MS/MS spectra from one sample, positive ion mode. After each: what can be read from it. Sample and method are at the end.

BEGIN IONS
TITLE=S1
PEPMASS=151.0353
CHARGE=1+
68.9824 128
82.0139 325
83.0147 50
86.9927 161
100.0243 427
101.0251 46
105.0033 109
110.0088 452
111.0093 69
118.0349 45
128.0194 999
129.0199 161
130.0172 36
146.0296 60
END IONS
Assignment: Probably not a sample metabolite as such: magnesium adduct ion, MgC5H7N2O2+. Retention time: 4.2 min.

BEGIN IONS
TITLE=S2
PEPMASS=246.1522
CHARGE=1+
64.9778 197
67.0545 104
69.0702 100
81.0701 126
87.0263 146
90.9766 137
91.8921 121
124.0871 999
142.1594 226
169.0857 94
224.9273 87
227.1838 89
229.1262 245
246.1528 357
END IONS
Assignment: Best ion formula, uncertain: C12H24NO2S+. Retention time: 3.9 min.

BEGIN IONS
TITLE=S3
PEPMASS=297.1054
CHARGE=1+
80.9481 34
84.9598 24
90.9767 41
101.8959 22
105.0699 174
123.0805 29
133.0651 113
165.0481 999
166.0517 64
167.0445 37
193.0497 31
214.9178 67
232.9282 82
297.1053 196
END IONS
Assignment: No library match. Candidate ion formulas, none certain: C17H17N2OS+, score 0.35. By mass alone: 105.0699 C8H9+. Retention time: 4.0 min.

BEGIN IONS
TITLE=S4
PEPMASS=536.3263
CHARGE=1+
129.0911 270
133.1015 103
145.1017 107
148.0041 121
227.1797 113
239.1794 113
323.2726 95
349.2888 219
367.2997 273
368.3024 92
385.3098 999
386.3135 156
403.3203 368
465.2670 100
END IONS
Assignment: Best ion formula, uncertain: C26H50NO8S+. Retention time: 3.9 min.

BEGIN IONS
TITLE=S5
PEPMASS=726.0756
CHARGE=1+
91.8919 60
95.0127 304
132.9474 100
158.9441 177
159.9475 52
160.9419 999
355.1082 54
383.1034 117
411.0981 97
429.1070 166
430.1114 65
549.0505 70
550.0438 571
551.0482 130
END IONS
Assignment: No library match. Formula: undetermined. Losses from the precursor: C6H8O6 to 550.0438. By mass alone: 95.0127 C5H3O2+. Retention time: 4.1 min.

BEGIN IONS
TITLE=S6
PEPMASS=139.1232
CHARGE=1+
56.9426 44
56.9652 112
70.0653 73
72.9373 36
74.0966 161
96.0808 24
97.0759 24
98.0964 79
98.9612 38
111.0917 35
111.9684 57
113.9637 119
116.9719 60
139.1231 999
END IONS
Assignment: Best ion formula, uncertain: C8H15N2+. The call may need more than this one scan. Retention time: 4.2 min.

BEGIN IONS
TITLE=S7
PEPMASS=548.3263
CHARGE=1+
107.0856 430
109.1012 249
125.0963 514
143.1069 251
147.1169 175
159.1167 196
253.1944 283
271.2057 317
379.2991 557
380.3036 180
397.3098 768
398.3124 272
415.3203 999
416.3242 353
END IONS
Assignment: Best ion formula, uncertain: C27H50NO8S+. A better scan would help confirm this. Retention time: 4.2 min.
Assigned peaks: 271.2057 = C19H27O+; 253.1944 = C19H25+; 159.1167 = C12H15+; 147.1169 = C11H15+; 143.1069 = C8H15O2+; 125.0963 = C8H13O+; 109.1012 = C8H13+; 107.0856 = C8H11+

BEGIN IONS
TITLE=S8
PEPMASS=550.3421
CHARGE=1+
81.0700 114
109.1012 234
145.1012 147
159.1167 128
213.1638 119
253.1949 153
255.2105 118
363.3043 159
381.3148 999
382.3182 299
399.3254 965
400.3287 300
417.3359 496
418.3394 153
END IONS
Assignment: Likely formula C27H48O8S ([M+NH4]+, ion C27H52NO8S+). Retention time: 4.1 min.

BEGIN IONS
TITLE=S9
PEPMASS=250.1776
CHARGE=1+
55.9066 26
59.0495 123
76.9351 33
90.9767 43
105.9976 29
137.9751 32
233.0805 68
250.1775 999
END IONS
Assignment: Composition C13H25NNaO2+; not identified further. Another ion of the same compound would help confirm this. Retention time: 4.1 min.

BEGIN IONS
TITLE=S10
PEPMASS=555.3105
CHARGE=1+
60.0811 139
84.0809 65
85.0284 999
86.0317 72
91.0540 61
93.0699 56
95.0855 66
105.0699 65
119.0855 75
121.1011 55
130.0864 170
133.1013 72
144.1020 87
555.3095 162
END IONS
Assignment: Best ion formula, uncertain: C28H47N2O7S+. Retention time: 4.2 min.
Assigned peaks: 555.3095 = precursor; 144.1020 = C7H14NO2+; 133.1013 = C10H13+; 130.0864 = C6H12NO2+; 121.1011 = C9H13+; 119.0855 = C9H11+; 105.0699 = C8H9+; 95.0855 = C7H11+; 93.0699 = C7H9+; 91.0540 = C7H7+; 85.0284 = C4H5O2+; 84.0809 = C5H10N+; 60.0811 = C3H10N+

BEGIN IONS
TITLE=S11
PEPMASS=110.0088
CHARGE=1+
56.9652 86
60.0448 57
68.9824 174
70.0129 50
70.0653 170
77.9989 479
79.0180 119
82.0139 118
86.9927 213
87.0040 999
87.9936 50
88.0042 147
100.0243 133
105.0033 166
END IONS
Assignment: Probably not a sample metabolite as such: magnesium adduct ion, MgC3H4NO2+. Retention time: 4.1 min.

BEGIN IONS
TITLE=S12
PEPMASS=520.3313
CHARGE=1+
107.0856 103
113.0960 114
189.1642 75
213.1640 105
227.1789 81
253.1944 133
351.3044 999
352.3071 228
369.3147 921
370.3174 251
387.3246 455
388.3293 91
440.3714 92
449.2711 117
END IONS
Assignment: Likely formula C26H46O7S ([M+NH4]+, ion C26H50NO7S+). Retention time: 4.4 min.

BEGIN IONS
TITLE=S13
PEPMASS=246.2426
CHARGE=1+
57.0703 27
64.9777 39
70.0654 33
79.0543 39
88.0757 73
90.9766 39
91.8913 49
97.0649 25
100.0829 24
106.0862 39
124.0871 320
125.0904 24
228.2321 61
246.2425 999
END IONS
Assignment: Composition C14H32NO2+; not identified further. Retention time: 3.8 min.

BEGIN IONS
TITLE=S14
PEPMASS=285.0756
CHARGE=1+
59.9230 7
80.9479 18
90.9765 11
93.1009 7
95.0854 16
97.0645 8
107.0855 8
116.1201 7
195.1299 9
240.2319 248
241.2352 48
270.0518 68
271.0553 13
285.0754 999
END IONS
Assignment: Composition C16H13O5+; not identified further. A better scan would help confirm this. Retention time: 4.2 min.

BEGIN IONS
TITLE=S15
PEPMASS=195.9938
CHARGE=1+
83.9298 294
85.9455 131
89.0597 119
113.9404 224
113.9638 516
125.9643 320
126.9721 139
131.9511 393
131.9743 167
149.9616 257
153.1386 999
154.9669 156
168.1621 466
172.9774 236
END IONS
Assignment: Likely inorganic or metal-containing ion. Retention time: 4.4 min.

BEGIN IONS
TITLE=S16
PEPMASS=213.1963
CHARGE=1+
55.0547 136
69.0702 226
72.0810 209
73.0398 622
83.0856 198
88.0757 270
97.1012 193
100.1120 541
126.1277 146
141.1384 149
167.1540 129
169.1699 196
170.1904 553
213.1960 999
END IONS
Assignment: Likely formula C12H24N2O ([M+H]+, ion C12H25N2O+). Retention time: 4.0 min.
Assigned peaks: 213.1960 = precursor; 170.1904 = C11H24N+ (loss of HNCO); 169.1699 = C10H21N2+ (loss of C2H4O); 167.1540 = C10H19N2+ (loss of C2H6O); 141.1384 = C8H17N2+ (loss of C4H8O); 126.1277 = C8H16N+ (loss of C4H9NO); 100.1120 = C6H14N+ (loss of C6H11NO); 97.1012 = C7H13+ (loss of C5H12N2O); 88.0757 = C4H10NO+ (loss of C8H15N); 83.0856 = C6H11+ (loss of C6H14N2O); 73.0398 = C2H5N2O+ (loss of C10H20); 72.0810 = C4H10N+ (loss of C8H15NO); 69.0702 = C5H9+ (loss of C7H16N2O); 55.0547 = C4H7+ (loss of C8H18N2O)
Candidates for C12H24N2O [M+H]+, with the chance of each: C=CCCCCCCCCCNC(N)=O (in silico) 7%; 5-nonyl-4,5-dihydro-1,3-oxazol-2-amine, CCCCCCCCCC1CN=C(N)O1 3%; other 90%

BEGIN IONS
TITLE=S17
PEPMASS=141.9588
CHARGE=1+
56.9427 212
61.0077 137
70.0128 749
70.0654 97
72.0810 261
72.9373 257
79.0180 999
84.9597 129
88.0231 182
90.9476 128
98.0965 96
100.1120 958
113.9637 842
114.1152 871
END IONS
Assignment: Likely inorganic or metal-containing ion. A better scan would help confirm this. Retention time: 4.2 min.

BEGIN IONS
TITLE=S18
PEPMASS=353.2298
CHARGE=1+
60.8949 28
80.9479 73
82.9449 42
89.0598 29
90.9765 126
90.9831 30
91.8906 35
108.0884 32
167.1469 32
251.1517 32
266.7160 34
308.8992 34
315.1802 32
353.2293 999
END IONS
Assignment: Best ion formula, uncertain: C18H34NaO5+. A better scan would help confirm this. Retention time: 4.1 min.

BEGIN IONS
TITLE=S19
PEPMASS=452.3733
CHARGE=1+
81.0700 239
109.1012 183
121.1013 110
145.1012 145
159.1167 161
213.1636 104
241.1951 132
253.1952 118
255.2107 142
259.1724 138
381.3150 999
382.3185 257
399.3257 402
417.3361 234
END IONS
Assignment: Likely formula C27H46O4 ([M+NH4]+, ion C27H50NO4+). Retention time: 3.9 min.
Assigned peaks: 417.3361 = C27H45O3+ (loss of H2O + NH3); 399.3257 = C27H43O2+ (loss of 2 H2O + NH3); 381.3150 = C27H41O+ (loss of H9NO3); 241.1951 = C18H25+; 213.1636 = C16H21+; 159.1167 = C12H15+; 145.1012 = C11H13+; 121.1013 = C9H13+; 109.1012 = C8H13+; 81.0700 = C6H9+
Candidates for C27H46O4 [M+NH4]+, with the chance of each: 3alpha,7alpha,12alpha-trihydroxy-5beta-cholestan-26-al, CC(C=O)CCCC(C)C1CCC2C3C(O)CC4CC(O)CCC4(C)C3CC(O)C12C 12%; 5-Cholestene-3beta,7alpha,12alpha,25-tetrol, CC(CCCC(C)(C)O)C1CCC2C3C(O)C=C4CC(O)CCC4(C)C3CC(O)C12C 4%; CC(CCC(O)C(C)(C)O)C1CCC2C3C(O)CC4CC(=O)CCC4(C)C3CCC12C 3%; other 81%

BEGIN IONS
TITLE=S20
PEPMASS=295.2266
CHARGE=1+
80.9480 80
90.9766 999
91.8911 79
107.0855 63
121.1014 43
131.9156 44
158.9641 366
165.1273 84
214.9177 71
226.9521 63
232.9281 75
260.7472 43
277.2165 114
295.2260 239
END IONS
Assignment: Composition C18H31O3+; not identified further. A better scan would help confirm this. Much of the strong signal is not assigned to this ion. Retention time: 4.1 min.

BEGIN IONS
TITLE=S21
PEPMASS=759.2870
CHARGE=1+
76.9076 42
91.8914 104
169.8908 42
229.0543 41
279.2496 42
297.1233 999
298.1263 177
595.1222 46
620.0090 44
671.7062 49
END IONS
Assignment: Likely formula C39H42N4O12 ([M+H]+, ion C39H43N4O12+). Likely class: Tetrapyrroles and derivatives. A better scan would help confirm this. Retention time: 3.9 min.
Assigned peaks: 297.1233 = C17H17N2O3+

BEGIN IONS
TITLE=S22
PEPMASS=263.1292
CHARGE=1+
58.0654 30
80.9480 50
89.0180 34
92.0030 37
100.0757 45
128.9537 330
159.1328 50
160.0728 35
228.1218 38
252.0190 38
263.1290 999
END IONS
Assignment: Likely inorganic or metal-containing ion. Retention time: 4.3 min.

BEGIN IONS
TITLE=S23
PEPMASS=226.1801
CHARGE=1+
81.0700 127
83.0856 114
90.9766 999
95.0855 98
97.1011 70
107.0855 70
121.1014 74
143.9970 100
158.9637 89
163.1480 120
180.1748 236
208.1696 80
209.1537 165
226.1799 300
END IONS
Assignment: Best ion formula, uncertain: C13H24NO2+. Much of the strong signal is not assigned to this ion. Retention time: 3.8 min.

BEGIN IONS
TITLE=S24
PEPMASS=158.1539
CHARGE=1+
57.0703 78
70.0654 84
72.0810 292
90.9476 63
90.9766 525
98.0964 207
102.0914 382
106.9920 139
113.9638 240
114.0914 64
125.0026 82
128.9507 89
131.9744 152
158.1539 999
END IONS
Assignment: Likely formula C9H19NO ([M+H]+, ion C9H20NO+). Retention time: 4.3 min.

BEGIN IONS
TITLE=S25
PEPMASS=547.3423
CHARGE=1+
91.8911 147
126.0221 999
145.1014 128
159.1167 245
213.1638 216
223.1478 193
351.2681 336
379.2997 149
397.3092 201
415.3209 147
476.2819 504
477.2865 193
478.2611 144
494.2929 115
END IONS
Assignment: Likely formula C27H47NO7S ([M+NH4]+, ion C27H51N2O7S+). Likely class: Steroids and steroid derivatives. Retention time: 3.9 min.
Assigned peaks: 494.2929 = C27H44NO5S+ (loss of 2 H2O + NH3); 476.2819 = C27H42NO4S+ (loss of H9NO3); 379.2997 = C19H43N2O3S+ (loss of C8H8O4); 213.1638 = C16H21+; 159.1167 = C12H15+; 145.1014 = C11H13+; 126.0221 = C2H8NO3S+
Candidates for C27H47NO7S [M+NH4]+, with the chance of each: CC(CCCC(=O)NCCS(=O)(=O)O)C1CCC2C3C(O)CC4CC(O)CCC4(C)C3CC(O)C12C (in silico) 12%; other 88%

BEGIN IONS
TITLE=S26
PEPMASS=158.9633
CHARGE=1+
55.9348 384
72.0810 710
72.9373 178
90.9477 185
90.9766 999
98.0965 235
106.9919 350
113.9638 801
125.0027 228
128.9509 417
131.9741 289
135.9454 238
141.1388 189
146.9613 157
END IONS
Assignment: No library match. Formula: undetermined. Retention time: 3.8 min.

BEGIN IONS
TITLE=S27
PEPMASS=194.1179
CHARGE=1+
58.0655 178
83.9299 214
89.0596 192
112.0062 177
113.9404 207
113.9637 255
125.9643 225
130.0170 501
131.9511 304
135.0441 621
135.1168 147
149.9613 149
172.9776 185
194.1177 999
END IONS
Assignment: Best ion formula, uncertain: C11H16NO2+. A better scan would help confirm this. Much of the strong signal is not assigned to this ion. Retention time: 4.4 min.

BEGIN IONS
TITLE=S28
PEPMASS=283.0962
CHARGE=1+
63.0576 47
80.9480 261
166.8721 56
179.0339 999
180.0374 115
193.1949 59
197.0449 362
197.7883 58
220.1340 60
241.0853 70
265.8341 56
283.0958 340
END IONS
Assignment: Likely formula C17H14O4 ([M+H]+, ion C17H15O4+). Retention time: 4.4 min.
Assigned peaks: 283.0958 = precursor; 241.0853 = C15H13O3+ (loss of C2H2O); 179.0339 = C9H7O4+ (loss of C8H8)

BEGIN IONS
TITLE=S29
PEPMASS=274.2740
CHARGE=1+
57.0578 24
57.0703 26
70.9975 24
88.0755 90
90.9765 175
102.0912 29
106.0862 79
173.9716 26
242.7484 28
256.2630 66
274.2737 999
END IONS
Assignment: Composition C16H36NO2+; not identified further. Retention time: 4.4 min.
Assigned peaks: 274.2737 = precursor; 256.2630 = C16H34NO+ (loss of H2O); 57.0703 = C4H9+

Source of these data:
Source: Mus sp.
MS platform: Q Exactive
Sample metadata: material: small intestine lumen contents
Project: Mice GI lumen contents
Keywords: Metabolomics, Mice, Mice GI contents
